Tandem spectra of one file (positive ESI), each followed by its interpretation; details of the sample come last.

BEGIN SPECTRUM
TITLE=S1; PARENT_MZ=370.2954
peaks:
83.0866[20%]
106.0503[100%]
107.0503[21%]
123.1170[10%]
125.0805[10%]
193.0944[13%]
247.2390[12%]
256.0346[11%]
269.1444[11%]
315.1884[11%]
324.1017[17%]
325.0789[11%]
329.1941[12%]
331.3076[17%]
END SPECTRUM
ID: Composition C21H40NO4+; not identified further. Elutes at 514 s.

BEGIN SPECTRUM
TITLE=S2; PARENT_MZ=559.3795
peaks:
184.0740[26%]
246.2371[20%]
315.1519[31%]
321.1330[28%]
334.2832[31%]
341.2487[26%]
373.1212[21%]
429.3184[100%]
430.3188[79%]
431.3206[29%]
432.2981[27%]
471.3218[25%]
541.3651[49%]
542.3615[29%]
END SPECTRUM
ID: No confident match or formula. Elutes at 500 s.

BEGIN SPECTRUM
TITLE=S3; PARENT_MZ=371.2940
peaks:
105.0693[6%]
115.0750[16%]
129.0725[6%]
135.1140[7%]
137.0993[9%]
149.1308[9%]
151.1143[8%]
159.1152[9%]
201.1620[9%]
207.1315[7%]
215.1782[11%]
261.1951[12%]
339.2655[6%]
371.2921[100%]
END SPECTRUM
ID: Tentative composition C25H39O2+. Elutes at 465 s.

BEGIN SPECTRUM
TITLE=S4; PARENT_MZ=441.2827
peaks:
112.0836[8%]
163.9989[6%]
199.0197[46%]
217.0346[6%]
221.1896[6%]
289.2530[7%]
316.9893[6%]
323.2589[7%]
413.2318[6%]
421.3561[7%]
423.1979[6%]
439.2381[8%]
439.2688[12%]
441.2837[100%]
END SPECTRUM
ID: Unknown. Elutes at 484 s.

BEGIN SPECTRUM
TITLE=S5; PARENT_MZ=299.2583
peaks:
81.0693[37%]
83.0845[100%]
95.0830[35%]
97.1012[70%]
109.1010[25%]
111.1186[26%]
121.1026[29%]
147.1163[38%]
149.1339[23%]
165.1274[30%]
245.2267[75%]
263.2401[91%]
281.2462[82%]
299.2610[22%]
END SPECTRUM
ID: Tentative composition C18H35O3+. Another ion of the same compound would help confirm this. Elutes at 451 s.

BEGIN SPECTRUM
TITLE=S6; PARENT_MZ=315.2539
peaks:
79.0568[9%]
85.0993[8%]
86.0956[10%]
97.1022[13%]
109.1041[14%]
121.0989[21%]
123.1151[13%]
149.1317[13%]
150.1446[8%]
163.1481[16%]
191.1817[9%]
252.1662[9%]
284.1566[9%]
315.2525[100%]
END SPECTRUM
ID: No annotation. Elutes at 464 s.

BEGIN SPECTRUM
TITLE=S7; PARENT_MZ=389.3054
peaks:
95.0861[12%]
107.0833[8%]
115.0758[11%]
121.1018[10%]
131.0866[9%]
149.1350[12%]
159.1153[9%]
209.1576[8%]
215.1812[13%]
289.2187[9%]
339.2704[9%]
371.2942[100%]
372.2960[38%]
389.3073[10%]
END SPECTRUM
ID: C25H41O3+; most likely C25H40O3 as [M+H]+. No structure assigned. Class: Steroids and steroid derivatives. Estimated probability 0.80. Elutes at 467 s.
Structure candidates for C25H40O3 [M+H]+, most likely first: COC(=O)CCC(C)C1CCC2C3CC=C4CC(O)CCC4(C)C3CCC12C: 8% | COC(=O)CCC(C)C1CCC2C3CCC4C=CCCC4(C)C3CC(O)C12C: 6% | other: 86%
Assigned peaks: 95.0861: C7H11+ | 115.0758: C6H11O2+ | 121.1018: C9H13+ | 371.2942: C25H39O2+ | 389.3073: precursor

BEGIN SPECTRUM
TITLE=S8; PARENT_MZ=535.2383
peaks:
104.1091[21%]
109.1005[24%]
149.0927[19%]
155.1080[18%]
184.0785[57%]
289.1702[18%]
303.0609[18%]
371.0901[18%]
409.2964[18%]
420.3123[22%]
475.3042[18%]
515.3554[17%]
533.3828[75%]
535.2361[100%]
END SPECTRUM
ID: Tentative composition C32H33FN2NaO3+. Another ion of the same compound would help confirm this. Elutes at 514 s.

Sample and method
Organism or sample type: Homo sapiens
Mass spectrometer: maXis 4G
Preparation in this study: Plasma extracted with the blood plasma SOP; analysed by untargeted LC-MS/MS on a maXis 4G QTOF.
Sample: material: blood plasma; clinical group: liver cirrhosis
Dataset: Nobel twin study blood plasma
